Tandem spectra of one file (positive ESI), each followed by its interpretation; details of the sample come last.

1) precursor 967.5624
67.055;61.2 = C5H7+,79.055;40.8 = C6H7+,81.071;51.6 = C6H9+,93.070;35.8 = C7H9+,95.050;53.2 = C6H7O+,109.065;54.1 = C7H9O+,135.081;42.1 = C9H11O+,291.195;87.1 = C18H27O3+,335.258;87.7 = C21H35O3+,625.447;100.0 = C39H61O6+
Call: Tentative composition C51H83O17+. Energy setting: 27.5.

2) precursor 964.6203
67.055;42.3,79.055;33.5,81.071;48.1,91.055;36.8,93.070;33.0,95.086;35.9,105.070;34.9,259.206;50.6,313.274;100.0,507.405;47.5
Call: By mass alone: 105.070 C8H9+, 95.086 C7H11+, 93.070 C7H9+, 91.055 C7H7+. Possible markers: 91.055 (benzyl or tropylium). Energy setting: 27.5.

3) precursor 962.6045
67.055;17.9 = C5H7+,69.071;16.6 = C5H9+,79.055;13.4 = C6H7+,81.071;18.6 = C6H9+,95.086;17.2 = C7H11+,223.133;14.0 = C13H19O3+,291.195;84.5 = C18H27O3+,313.274;72.7 = C19H37O3+,365.232;62.0 = C21H33O5+,603.462;100.0 = C37H63O6+
Call: Tentative composition C49H88NO17+. Energy setting: 27.5.

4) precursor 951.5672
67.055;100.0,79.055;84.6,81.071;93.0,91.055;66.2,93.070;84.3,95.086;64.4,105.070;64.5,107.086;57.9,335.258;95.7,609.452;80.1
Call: By mass alone: 107.086 C8H11+, 105.070 C8H9+, 95.086 C7H11+, 93.070 C7H9+. Energy setting: 27.5.

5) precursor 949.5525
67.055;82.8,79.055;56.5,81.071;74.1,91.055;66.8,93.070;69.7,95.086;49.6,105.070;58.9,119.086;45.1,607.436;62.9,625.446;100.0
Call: Mass differences fit C12H20O10 to 625.446. By mass alone: 119.086 C9H11+, 105.070 C8H9+, 95.086 C7H11+, 93.070 C7H9+. Energy setting: 27.5.

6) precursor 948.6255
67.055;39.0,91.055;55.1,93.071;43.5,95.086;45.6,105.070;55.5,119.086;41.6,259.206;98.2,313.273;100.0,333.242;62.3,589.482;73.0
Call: By mass alone: 119.086 C9H11+, 105.070 C8H9+, 95.086 C7H11+, 93.071 C7H9+, 91.055 C7H7+. Possible markers: 91.055 (benzyl or tropylium). Energy setting: 27.5.

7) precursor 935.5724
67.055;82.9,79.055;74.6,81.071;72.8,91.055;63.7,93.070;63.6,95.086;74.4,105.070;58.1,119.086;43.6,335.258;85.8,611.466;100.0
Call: Mass differences fit C12H20O10 to 611.466. By mass alone: 119.086 C9H11+, 105.070 C8H9+, 95.086 C7H11+, 93.070 C7H9+, 91.055 C7H7+. Possible markers: 91.055 (benzyl or tropylium). Energy setting: 27.5.

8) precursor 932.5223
67.055;75.2 = C5H7+,79.055;95.9 = C6H7+,81.071;77.2 = C6H9+,91.055;100.0 = C7H7+,93.071;96.7 = C7H9+,105.070;80.3 = C8H9+,119.086;53.4 = C9H11+,147.117;52.2 = C11H15+,281.175;79.9 = C16H25O4+,475.306;61.2 = C28H43O6+
Call: Ion C46H78NO18+, likely [M+NH4]+ of C46H74O18; structure open. Energy setting: 27.5.

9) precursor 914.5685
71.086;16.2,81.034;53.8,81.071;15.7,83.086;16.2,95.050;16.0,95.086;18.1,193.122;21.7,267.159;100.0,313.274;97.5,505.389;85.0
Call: By mass alone: 95.086 C7H11+, 95.050 C6H7O+, 83.086 C6H11+. Energy setting: 27.5.

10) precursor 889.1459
79.019;6.4 = C5H3O+,111.044;16.8 = C6H7O2+,143.034;6.1 = C6H7O4+,153.018;100.0 = C7H5O4+,263.055;6.7 = C13H11O6+,299.055;3.8,337.071;4.1 = C19H13O6+,353.066;3.1,379.081;5.3 = C21H15O7+,397.092;3.9
Call: Tentative composition C42H33O22+. Energy setting: 27.5.

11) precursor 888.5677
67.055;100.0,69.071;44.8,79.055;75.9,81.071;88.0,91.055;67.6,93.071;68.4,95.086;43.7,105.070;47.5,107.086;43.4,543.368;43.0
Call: By mass alone: 107.086 C8H11+, 105.070 C8H9+, 95.086 C7H11+, 93.071 C7H9+. Energy setting: 27.5.

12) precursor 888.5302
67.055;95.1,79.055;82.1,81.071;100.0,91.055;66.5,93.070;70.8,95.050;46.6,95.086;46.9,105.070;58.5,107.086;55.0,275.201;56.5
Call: By mass alone: 107.086 C8H11+, 105.070 C8H9+, 95.086 C7H11+, 95.050 C6H7O+, 93.070 C7H9+. Energy setting: 27.5.

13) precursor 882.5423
67.055;25.4 = C5H7+,81.071;66.6 = C6H9+,95.086;28.6 = C7H11+,105.070;24.7 = C8H9+,123.117;25.2 = C9H15+,147.117;52.3 = C11H15+,267.159;86.3 = C15H23O4+,285.170;94.5 = C15H25O5+,313.274;87.7 = C19H37O3+,523.400;100.0 = C31H55O6+
Call: Ion C43H80NO17+, likely [M+NH4]+ of C43H76O17; structure open. Energy setting: 27.5.

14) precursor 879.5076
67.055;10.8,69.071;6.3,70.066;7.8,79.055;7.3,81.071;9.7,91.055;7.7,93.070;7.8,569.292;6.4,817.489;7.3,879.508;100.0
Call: By mass alone: 93.070 C7H9+, 91.055 C7H7+. Possible markers: 91.055 (benzyl or tropylium). Energy setting: 27.5.

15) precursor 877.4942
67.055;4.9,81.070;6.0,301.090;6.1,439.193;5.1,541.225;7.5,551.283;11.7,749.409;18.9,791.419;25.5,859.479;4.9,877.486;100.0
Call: By mass alone: 81.070 C6H9+. Energy setting: 27.5.

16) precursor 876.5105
67.055;17.5 = C5H7+,79.055;23.0 = C6H7+,81.034;17.3 = C5H5O+,81.071;18.1 = C6H9+,91.055;29.0 = C7H7+,93.071;18.7 = C7H9+,105.070;22.0 = C8H9+,136.062;41.7,696.447;100.0 = C41H62NO8+,858.499;64.1 = C47H72NO13+ (H2O lost)
Call: Tentative composition C47H74NO14+. Energy setting: 27.5.

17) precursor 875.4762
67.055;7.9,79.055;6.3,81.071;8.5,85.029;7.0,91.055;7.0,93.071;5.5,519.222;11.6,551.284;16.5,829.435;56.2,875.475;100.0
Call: Mass differences fit C2H6O to 829.435. By mass alone: 93.071 C7H9+, 91.055 C7H7+. Energy setting: 27.5.

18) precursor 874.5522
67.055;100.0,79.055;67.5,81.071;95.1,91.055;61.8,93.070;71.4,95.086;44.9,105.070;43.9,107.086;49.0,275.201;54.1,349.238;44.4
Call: By mass alone: 107.086 C8H11+, 105.070 C8H9+, 93.070 C7H9+. Energy setting: 27.5.

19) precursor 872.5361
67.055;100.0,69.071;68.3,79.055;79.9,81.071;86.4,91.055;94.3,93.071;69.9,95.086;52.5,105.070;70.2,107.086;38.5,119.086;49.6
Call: By mass alone: 119.086 C9H11+, 107.086 C8H11+, 105.070 C8H9+, 95.086 C7H11+, 93.071 C7H9+, 91.055 C7H7+. Possible markers: 91.055 (benzyl or tropylium). Energy setting: 27.5.

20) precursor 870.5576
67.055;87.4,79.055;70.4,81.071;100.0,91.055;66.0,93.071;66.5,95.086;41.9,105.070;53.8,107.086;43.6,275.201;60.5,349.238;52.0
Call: By mass alone: 107.086 C8H11+, 105.070 C8H9+, 95.086 C7H11+, 93.071 C7H9+. Energy setting: 27.5.

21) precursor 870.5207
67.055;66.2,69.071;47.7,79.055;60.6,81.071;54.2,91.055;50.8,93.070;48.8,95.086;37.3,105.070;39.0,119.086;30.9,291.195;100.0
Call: By mass alone: 119.086 C9H11+, 105.070 C8H9+, 95.086 C7H11+, 93.070 C7H9+, 91.055 C7H7+. Possible markers: 91.055 (benzyl or tropylium). Energy setting: 27.5.

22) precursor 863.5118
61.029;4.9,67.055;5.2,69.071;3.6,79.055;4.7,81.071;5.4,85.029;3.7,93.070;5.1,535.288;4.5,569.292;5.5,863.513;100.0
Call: By mass alone: 93.070 C7H9+, 81.071 C6H9+. Energy setting: 27.5.

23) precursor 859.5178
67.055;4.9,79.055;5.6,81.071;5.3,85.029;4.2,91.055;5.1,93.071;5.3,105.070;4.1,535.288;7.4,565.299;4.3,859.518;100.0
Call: By mass alone: 105.070 C8H9+. Energy setting: 27.5.

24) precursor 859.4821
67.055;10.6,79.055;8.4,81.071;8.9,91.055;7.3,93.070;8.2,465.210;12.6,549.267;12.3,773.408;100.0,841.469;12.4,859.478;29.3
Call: By mass alone: 93.070 C7H9+. Energy setting: 27.5.

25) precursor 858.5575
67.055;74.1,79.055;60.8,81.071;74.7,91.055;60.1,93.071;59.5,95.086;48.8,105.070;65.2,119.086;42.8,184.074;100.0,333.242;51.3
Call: By mass alone: 119.086 C9H11+, 105.070 C8H9+, 95.086 C7H11+, 93.071 C7H9+, 91.055 C7H7+. Possible markers: 91.055 (benzyl or tropylium). Energy setting: 27.5.

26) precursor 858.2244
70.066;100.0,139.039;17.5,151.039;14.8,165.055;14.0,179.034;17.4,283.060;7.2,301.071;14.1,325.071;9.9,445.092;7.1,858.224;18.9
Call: By mass alone: 139.039 C7H7O3+. Energy setting: 27.5.

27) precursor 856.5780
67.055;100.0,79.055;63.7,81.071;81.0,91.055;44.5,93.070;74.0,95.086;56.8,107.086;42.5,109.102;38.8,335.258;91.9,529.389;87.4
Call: By mass alone: 109.102 C8H13+, 107.086 C8H11+, 95.086 C7H11+, 93.070 C7H9+. Energy setting: 27.5.

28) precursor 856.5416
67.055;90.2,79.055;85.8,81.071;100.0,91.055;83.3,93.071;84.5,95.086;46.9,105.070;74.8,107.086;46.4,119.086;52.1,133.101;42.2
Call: By mass alone: 133.101 C10H13+, 119.086 C9H11+, 107.086 C8H11+, 105.070 C8H9+, 95.086 C7H11+. Energy setting: 27.5.

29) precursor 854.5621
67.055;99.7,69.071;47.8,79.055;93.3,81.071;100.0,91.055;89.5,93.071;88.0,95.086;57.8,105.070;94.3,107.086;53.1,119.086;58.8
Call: By mass alone: 119.086 C9H11+, 107.086 C8H11+, 105.070 C8H9+, 95.086 C7H11+, 93.071 C7H9+, 91.055 C7H7+. Possible markers: 91.055 (benzyl or tropylium). Energy setting: 27.5.

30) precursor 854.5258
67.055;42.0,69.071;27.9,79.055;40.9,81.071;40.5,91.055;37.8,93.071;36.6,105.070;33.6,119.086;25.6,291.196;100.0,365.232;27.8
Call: By mass alone: 119.086 C9H11+, 105.070 C8H9+, 93.071 C7H9+, 91.055 C7H7+. Possible markers: 91.055 (benzyl or tropylium). Energy setting: 27.5.

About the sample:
Species named by the depositors: Calliandra haematocephala
Instrument: Q Exactive
Data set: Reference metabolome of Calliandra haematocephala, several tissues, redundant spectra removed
